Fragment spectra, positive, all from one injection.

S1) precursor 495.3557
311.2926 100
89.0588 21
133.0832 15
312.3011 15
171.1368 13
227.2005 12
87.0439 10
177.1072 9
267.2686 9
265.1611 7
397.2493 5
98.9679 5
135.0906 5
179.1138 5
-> Ion formula probably C24H52N2O6P+. A better scan would help confirm this. It comes off at 7.9 min.
Peak formulas, by exact mass: 87.0439 = C4H7O2+; 135.0906 = C8H11N2+; 171.1368 = C10H19O2+; 227.2005 = C14H27O2+; 267.2686 = C18H35O+; 311.2926 = C20H39O2+

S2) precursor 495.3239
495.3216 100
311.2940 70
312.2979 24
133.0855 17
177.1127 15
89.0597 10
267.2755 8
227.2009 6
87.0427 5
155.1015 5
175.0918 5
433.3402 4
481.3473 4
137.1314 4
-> By mass alone: 137.1314 C10H17+, 89.0597 C4H9O2+. It comes off at 7.9 min.

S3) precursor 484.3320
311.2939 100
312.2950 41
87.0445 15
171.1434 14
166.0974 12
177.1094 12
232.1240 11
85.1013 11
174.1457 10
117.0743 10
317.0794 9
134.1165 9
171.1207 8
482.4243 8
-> By mass alone: 134.1165 C6H16NO2+, 87.0445 C4H7O2+, 85.1013 C6H13+. It comes off at 7.9 min.

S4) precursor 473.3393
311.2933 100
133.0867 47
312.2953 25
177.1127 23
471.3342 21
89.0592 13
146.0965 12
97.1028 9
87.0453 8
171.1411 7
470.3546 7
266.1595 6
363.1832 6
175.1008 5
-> By mass alone: 146.0965 C10H12N+, 89.0592 C4H9O2+. It comes off at 7.9 min.

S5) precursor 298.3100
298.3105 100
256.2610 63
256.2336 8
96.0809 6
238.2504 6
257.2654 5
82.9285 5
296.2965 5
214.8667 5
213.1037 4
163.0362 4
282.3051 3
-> Ion formula C19H40NO+; adduct and structure open. A better scan would help confirm this. It comes off at 7.9 min.

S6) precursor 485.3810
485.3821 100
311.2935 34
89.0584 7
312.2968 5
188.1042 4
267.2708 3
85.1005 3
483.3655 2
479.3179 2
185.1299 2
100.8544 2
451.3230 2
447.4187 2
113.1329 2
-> Ion formula probably C28H53O6+. A better scan would help confirm this. It comes off at 7.9 min.
Candidates for C28H52O6 [M+H]+, with the chance of each: C=C(C)C(=O)OCCOCCOCCOC(=O)CCCCCCCCCCCCCCCCC, p=20%; other, p=80%
Peak formulas, by exact mass: 85.1005 = C6H13+; 113.1329 = C8H17+; 311.2935 = C20H39O2+; 485.3821 = C28H53O6+ (precursor)

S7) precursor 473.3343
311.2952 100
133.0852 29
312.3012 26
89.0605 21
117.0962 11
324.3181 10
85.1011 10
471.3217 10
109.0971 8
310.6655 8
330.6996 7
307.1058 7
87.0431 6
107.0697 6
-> Ion formula probably C28H45N2O4+. A better scan would help confirm this. It comes off at 7.9 min.
Peak formulas, by exact mass: 85.1011 = C6H13+; 87.0431 = C4H7O2+; 107.0697 = C4H11O3+; 311.2952 = C20H39O2+

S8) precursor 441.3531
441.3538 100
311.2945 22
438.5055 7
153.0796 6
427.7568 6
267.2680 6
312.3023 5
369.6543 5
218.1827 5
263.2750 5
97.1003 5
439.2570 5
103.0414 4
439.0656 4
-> Ion formula probably C24H50NaO5+. This ion alone may not settle the call. It comes off at 8.0 min.

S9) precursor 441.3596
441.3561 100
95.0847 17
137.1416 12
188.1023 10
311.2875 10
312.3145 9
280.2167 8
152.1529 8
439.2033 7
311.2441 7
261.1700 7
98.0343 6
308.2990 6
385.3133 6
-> Ion formula probably C26H49O5+. A better scan would help confirm this. It comes off at 8.0 min.

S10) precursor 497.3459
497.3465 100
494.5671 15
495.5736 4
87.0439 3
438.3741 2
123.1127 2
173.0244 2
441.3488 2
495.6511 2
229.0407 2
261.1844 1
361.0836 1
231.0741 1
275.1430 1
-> Ion formula probably C28H49O7+. A better scan would help confirm this. It comes off at 8.0 min.

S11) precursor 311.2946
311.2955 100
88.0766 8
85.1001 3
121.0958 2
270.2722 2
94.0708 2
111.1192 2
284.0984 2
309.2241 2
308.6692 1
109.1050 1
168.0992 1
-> Likely formula C20H38O2 ([M+H]+, ion C20H39O2+). It comes off at 8.0 min.

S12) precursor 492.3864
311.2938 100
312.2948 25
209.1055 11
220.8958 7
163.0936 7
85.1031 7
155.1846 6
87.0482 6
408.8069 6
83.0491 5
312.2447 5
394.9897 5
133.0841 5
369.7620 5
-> Ion formula probably C26H54NO7+. This ion alone may not settle the call. It comes off at 8.0 min.
Peak formulas, by exact mass: 83.0491 = C5H7O+; 209.1055 = C11H15NO3+•; 311.2938 = C20H39O2+

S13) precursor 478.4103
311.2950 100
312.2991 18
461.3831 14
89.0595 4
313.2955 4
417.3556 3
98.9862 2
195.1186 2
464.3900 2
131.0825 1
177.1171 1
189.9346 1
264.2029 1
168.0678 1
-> Ion formula C26H56NO6+; adduct and structure open. Some main peaks are unassigned, so the spectrum may be mixed. It comes off at 8.2 min.

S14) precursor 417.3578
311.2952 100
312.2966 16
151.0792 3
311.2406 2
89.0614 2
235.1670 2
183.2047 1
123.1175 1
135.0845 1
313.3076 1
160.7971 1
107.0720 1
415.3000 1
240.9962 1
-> Likely formula C24H48O5 ([M+H]+, ion C24H49O5+). A better scan would help confirm this. It comes off at 8.2 min.
Candidates for C24H48O5 [M+H]+, with the chance of each: 2-[2-(2-hydroxyethoxy)ethoxy]ethyl 16-methylheptadecanoate, CC(C)CCCCCCCCCCCCCCC(=O)OCCOCCOCCO, p=25%; 2-[2-(2-hydroxyethoxy)ethoxy]ethyl octadecanoate, CCCCCCCCCCCCCCCCCC(=O)OCCOCCOCCO, p=14%; 2-[2-(2-hydroxyethoxy)ethoxy]ethyl 2-octyldecanoate, CCCCCCCCC(CCCCCCCC)C(=O)OCCOCCOCCO, p=4%; CCCCCCCCCCCC1(CCCCCCOCC(CO)OC)OCCO1, p=3%; 3-[6-(3-decyl-1,4-dioxan-2-yl)hexoxy]-2-methoxypropan-1-ol, CCCCCCCCCCC1OCCOC1CCCCCCOCC(CO)OC, p=3%; other, p=51%
Peak formulas, by exact mass: 311.2952 = C20H39O2+

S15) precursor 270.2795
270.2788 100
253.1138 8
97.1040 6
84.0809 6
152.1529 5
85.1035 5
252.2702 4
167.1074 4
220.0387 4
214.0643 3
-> Ion formula probably C17H36NO+. It comes off at 8.2 min.

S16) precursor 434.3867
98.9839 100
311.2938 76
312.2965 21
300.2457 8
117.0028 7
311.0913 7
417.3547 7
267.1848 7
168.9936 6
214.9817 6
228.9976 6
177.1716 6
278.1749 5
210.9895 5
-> Likely formula C24H48O5 ([M+NH4]+, ion C24H52NO5+). Some main peaks are unassigned, so the spectrum may be mixed. It comes off at 8.2 min.

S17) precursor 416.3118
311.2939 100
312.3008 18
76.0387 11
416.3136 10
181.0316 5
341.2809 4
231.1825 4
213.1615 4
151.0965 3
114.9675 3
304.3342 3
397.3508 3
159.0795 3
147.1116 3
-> By mass alone: 76.0387 C2H6NO2+. Ranked ion formulas (unconfirmed): C21H42N3O5+ (63% of fragment height). It comes off at 8.2 min.

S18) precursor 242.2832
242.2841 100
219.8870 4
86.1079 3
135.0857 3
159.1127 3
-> Ion formula probably C16H36N+. It comes off at 8.3 min.

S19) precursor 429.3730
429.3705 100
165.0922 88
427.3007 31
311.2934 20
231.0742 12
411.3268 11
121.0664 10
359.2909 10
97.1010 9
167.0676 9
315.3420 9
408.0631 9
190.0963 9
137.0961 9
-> Ion formula C29H49O2+; adduct and structure open. It comes off at 8.3 min.

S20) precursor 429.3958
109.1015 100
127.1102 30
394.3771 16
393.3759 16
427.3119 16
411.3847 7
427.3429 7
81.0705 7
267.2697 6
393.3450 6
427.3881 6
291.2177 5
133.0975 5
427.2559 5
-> Ion formula probably C26H53O4+. A better scan would help confirm this. It comes off at 8.4 min.
Peak formulas, by exact mass: 81.0705 = C6H9+; 109.1015 = C8H13+; 411.3847 = C26H51O3+

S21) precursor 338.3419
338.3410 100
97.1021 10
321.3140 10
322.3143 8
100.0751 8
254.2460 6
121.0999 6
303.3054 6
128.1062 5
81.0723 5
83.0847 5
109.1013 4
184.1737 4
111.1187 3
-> Ion formula C22H44NO+; adduct and structure open. It comes off at 8.4 min.

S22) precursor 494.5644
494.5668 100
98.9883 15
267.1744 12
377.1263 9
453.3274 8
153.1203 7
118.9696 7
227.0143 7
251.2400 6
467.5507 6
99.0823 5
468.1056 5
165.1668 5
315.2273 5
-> Ion formula probably C34H72N+. A better scan would help confirm this. It comes off at 8.4 min.

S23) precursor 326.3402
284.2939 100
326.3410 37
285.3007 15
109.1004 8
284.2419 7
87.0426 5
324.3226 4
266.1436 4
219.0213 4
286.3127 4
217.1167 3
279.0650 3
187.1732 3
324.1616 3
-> Ion formula C21H44NO+; adduct and structure open. A better scan would help confirm this. It comes off at 8.5 min.
Candidates for C21H43NO [M+H]+, with the chance of each: N-propan-2-yloctadecanamide, CCCCCCCCCCCCCCCCCC(=O)NC(C)C, p=10%; 16-methyl-N-propan-2-ylheptadecanamide, CC(C)CCCCCCCCCCCCCCC(=O)NC(C)C, p=5%; other, p=85%
Peak formulas, by exact mass: 109.1004 = C8H13+; 284.2939 = C18H38NO+; 326.3410 = C21H44NO+ (precursor)

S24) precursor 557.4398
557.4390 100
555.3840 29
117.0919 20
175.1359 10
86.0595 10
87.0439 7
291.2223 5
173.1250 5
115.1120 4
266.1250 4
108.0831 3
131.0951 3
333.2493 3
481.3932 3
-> Ion formula probably C30H62NaO7+. This ion alone may not settle the call. It comes off at 8.5 min.

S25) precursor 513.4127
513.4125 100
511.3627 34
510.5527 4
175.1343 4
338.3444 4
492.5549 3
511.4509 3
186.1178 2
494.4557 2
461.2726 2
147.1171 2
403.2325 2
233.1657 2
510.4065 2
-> Ion formula probably C28H58NaO6+. This ion alone may not settle the call. It comes off at 8.5 min.

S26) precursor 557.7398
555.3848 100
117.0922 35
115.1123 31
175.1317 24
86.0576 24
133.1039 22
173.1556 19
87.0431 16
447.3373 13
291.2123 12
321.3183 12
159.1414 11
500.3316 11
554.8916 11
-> By mass alone: 115.1123 C7H15O+, 87.0431 C4H7O2+. It comes off at 8.5 min.

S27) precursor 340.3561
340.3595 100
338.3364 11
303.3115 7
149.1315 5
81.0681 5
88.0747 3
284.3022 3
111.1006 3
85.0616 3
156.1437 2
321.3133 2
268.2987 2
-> By mass alone: 88.0747 C4H10NO+. It comes off at 8.6 min.

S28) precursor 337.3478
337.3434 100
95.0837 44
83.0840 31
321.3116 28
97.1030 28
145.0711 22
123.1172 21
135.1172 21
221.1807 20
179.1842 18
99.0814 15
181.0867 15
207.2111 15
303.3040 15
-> Ion formula probably C23H45O+. A better scan would help confirm this. Some main peaks are unassigned, so the spectrum may be mixed. It comes off at 8.6 min.

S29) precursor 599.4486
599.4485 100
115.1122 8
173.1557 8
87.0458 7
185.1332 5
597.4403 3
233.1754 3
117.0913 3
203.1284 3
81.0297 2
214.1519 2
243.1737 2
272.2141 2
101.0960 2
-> Ion formula probably C32H64NaO8+. A better scan would help confirm this. It comes off at 8.7 min.

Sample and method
Organism: Homo sapiens
Acquired on: maXis
Study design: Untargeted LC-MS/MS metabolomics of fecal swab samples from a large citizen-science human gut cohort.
Material: feces
Extract: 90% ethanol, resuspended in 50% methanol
Clinical group: healthy
Study: AmericanGut3K dataset
Accession: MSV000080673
